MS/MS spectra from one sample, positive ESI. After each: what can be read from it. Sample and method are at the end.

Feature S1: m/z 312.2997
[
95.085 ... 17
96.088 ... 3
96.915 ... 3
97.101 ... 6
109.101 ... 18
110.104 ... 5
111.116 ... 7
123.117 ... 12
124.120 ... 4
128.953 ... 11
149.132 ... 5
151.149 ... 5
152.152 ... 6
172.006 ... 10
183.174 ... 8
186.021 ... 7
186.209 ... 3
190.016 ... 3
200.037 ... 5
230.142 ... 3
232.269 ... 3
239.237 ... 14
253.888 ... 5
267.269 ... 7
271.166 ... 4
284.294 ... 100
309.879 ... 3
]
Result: Candidate ion formulas, none certain: C18H38N3O+ 0.37. Small ions: 123.117 C9H15+, 111.116 C8H15+, 109.101 C8H13+, 97.101 C7H13+, 95.085 C7H11+. RT = 1197 s

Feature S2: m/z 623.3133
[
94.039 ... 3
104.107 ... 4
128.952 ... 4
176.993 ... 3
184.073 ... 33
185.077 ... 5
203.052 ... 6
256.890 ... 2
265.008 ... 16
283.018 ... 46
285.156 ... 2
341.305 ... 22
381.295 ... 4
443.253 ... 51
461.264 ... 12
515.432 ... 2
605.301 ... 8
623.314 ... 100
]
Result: Candidate ion formulas, none certain: C25H48N6O10P+ 0.12. Losses from the precursor: C6H10O5 to 461.264, C6H12O6 to 443.253. Small ions: 104.107 C5H14NO+, 94.039 C4H4N3+. RT = 1205 s

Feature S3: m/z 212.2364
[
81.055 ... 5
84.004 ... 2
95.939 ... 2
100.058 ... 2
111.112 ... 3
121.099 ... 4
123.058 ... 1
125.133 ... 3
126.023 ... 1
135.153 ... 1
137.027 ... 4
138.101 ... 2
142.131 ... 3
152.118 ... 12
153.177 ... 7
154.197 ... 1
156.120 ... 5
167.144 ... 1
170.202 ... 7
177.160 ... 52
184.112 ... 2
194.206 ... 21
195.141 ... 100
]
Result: Ion formula probably C14H30N+. Much of the strong signal is not assigned to this ion. RT = 1214 s

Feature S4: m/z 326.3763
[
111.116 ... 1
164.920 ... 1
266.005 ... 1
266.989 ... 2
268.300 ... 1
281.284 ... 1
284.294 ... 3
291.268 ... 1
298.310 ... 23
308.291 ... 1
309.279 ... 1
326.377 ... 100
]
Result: Ion formula probably C22H48N+. A better scan would help confirm this. RT = 1214 s

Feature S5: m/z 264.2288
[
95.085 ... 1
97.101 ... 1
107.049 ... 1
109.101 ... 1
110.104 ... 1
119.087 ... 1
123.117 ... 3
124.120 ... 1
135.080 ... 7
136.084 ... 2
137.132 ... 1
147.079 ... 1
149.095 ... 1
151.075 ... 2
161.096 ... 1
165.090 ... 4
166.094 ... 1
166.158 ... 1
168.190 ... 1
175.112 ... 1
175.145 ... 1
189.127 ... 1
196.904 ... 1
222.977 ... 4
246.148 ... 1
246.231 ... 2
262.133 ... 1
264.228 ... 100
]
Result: Small ions: 97.101 C7H13+. RT = 1216 s

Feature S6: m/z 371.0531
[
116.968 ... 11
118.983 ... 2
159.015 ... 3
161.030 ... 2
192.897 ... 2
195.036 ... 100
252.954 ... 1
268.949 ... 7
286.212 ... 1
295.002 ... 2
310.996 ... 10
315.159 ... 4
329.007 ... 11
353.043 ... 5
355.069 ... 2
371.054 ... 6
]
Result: Reads as metal adduct ion. RT = 1219 s

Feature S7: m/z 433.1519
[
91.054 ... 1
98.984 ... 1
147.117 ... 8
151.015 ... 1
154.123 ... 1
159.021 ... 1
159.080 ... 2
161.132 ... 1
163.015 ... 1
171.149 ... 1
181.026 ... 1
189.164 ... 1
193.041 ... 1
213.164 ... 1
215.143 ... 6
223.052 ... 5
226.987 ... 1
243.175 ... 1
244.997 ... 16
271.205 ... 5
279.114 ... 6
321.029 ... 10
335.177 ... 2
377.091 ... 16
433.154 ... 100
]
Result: Candidate ion formulas, none certain: C24H27NaO4P+ 0.14. Losses from the precursor: C4H8 to 377.091, H3PO4 to 335.177. Small ions: 147.117 C11H15+. RT = 1233 s

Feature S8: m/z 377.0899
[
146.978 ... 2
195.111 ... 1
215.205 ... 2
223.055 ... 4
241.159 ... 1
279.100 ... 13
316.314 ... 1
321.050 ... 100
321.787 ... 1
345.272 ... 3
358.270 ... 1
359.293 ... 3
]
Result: Likely calcium adduct ion: CaC17H21O7+. A better scan would help confirm this. RT = 1238 s

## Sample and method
Species: Homo sapiens
MS platform: LTQ Orbitrap Velos
Study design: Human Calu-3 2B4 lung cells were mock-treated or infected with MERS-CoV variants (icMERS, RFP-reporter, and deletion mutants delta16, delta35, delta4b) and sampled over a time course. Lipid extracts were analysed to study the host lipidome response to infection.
Treatment: MERS-CoV delta4b mutant infection
Material: Calu-3 2B4 cells
Method: lipidomics, positive mode
Time: 3 hours
Dataset: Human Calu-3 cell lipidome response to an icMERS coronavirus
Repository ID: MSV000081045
